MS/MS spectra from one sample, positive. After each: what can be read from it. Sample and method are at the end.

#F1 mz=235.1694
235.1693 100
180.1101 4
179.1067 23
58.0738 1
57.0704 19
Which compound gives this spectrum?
Likely 3,5-Ditert-butyl-4-hydroxybenzaldehyde, CC(C)(C)c1cc(C=O)cc(C(C)(C)C)c1O (C15H22O2, [M+H]+). Elutes at 5.2 min.
Chance of each structure for C15H22O2 [M+H]+: 3,5-Ditert-butyl-4-hydroxybenzaldehyde, CC(C)(C)c1cc(C=O)cc(C(C)(C)C)c1O: 0.88 | 3,5-Di-tert-butylsalicylaldehyde, CC(C)(C)c1cc(C=O)c(O)c(C(C)(C)C)c1: 0.06 | not listed: 0.06
Fragment ions: 57.0704 C4H9+ (piece *C(C)(C)C) | 179.1067 C11H15O2+ (piece *c1cc(C=O)cc(C(C)(C)C)c1O) | 235.1693 precursor

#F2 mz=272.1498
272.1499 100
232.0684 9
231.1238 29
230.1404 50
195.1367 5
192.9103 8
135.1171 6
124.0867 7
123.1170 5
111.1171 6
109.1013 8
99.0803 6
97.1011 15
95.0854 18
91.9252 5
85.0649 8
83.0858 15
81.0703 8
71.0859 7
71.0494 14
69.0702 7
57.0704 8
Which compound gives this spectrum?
Best ion formula, uncertain: C14H18N5O+. Another ion of the same compound would help confirm this. Elutes at 5.2 min.
Fragment ions: 57.0704 C4H9+ | 69.0702 C5H9+ | 71.0494 C4H7O+ | 71.0859 C5H11+ | 81.0703 C6H9+ loss of C8H9N5O | 83.0858 C6H11+ loss of C8H7N5O | 85.0649 C5H9O+ loss of C9H9N5 | 95.0854 C7H11+ loss of C7H7N5O | 97.1011 C7H13+ loss of C7H5N5O | 99.0803 C6H11O+ loss of C8H7N5 | 109.1013 C8H13+ loss of C6H5N5O | 111.1171 C8H15+ loss of C6H3N5O | 123.1170 C9H15+ loss of C5H3N5O | 124.0867 C6H10N3+ loss of C8H8N2O | 135.1171 C10H15+ loss of C4H3N5O | 230.1404 C12H16N5+ loss of C2H2O | 231.1238 C12H15N4O+ loss of C2H3N | 272.1499 precursor

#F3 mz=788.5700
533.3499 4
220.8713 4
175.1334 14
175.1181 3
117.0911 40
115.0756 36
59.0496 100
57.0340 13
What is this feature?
Best ion formula, uncertain: C39H82NO14+. Elutes at 5.2 min.
Fragment ions: 57.0340 C3H5O+ | 59.0496 C3H7O+ | 115.0756 C6H11O2+ | 117.0911 C6H13O2+ | 175.1334 C9H19O3+

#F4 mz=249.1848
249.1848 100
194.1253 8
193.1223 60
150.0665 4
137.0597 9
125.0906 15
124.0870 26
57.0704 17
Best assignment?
Likely 3',5'-Bis(tert-butyl)-4'-hydroxyacetophenone, CC(=O)c1cc(C(C)(C)C)c(O)c(C(C)(C)C)c1 (C16H24O2, [M+H]+). Elutes at 5.2 min.
Chance of each structure for C16H24O2 [M+H]+: 3',5'-Bis(tert-butyl)-4'-hydroxyacetophenone, CC(=O)c1cc(C(C)(C)C)c(O)c(C(C)(C)C)c1: 0.71 | methyl 3,5-ditert-butylbenzoate, COC(=O)c1cc(C(C)(C)C)cc(C(C)(C)C)c1: 0.06 | 3,5-ditert-butyl-2-methoxybenzaldehyde, COc1c(C=O)cc(C(C)(C)C)cc1C(C)(C)C: 0.04 | not listed: 0.19
Fragment ions: 57.0704 C4H9+ (piece *C(C)(C)C) | 137.0597 C8H9O2+ loss of C8H16 | 193.1223 C12H17O2+ (piece *c1cc(C(C)=O)cc(C(C)(C)C)c1O) | 249.1848 precursor

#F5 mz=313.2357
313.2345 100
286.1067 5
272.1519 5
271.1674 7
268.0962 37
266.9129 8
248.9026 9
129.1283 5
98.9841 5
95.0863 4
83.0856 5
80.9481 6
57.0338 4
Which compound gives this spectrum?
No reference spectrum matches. No formula scored well. Small ions: 129.1283 C8H17O+, 95.0863 C7H11+, 83.0856 C6H11+, 57.0338 C3H5O+. Elutes at 5.2 min.

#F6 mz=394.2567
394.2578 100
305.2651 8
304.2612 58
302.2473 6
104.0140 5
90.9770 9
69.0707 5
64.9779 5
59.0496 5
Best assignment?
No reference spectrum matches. Tentative formulas, best first: C22H36NO5+ 0.14. Small ions: 69.0707 C5H9+, 59.0496 C3H7O+. Elutes at 5.2 min.

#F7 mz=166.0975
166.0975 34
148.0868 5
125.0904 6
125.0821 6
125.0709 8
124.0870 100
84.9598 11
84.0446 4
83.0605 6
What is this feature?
Ion C8H12N3O+, likely [M+H]+ of C8H11N3O; structure open. Elutes at 5.2 min.
Chance of each structure for C8H11N3O [M+H]+: N-(2,5-dimethylpyrimidin-4-yl)acetamide, CC(=O)Nc1nc(C)ncc1C (in silico): 0.09 | CC(=O)Nc1cnc(C)nc1C (in silico): 0.04 | CC(=O)Nc1nc(C)cnc1C (in silico): 0.04 | not listed: 0.83
Fragment ions: 83.0605 C4H7N2+ loss of C4H5NO | 84.0446 C4H6NO+ loss of C4H6N2 | 124.0870 C6H10N3+ loss of C2H2O | 125.0709 C6H9N2O+ loss of C2H3N | 148.0868 C8H10N3+ loss of H2O | 166.0975 precursor

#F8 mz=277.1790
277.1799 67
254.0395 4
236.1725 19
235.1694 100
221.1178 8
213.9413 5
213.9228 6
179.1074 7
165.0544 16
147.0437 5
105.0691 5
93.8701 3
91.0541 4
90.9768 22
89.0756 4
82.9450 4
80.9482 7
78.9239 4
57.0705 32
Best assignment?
Ion C17H25O3+, likely [M+H]+ of C17H24O3; structure open. Elutes at 5.3 min.
Chance of each structure for C17H24O3 [M+H]+: (2,6-ditert-butyl-4-formylphenyl) acetate, CC(=O)Oc1c(C(C)(C)C)cc(C=O)cc1C(C)(C)C: 0.38 | (2,4-ditert-butyl-6-formylphenyl) acetate, CC(=O)Oc1c(C=O)cc(C(C)(C)C)cc1C(C)(C)C: 0.05 | (3,6-ditert-butyl-2-formylphenyl) acetate, CC(=O)Oc1c(C(C)(C)C)ccc(C(C)(C)C)c1C=O: 0.03 | CC(=O)OC=C1C=C(C(C)(C)C)C(=O)C(C(C)(C)C)=C1: 0.03 | not listed: 0.51
Fragment ions: 57.0705 C4H9+ | 91.0541 C7H7+ loss of C10H18O3 | 105.0691 C8H9+ loss of C9H16O3 | 147.0437 C9H7O2+ loss of C8H18O | 165.0544 C9H9O3+ loss of C8H16 | 179.1074 C11H15O2+ loss of C6H10O | 221.1178 C13H17O3+ loss of C4H8 | 235.1694 C15H23O2+ loss of C2H2O | 277.1799 precursor

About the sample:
Mass spectrometer: Q Exactive
Sample: run type: blank
Study: ONR MouseStudy
Keywords: Sleep Disruption
Repository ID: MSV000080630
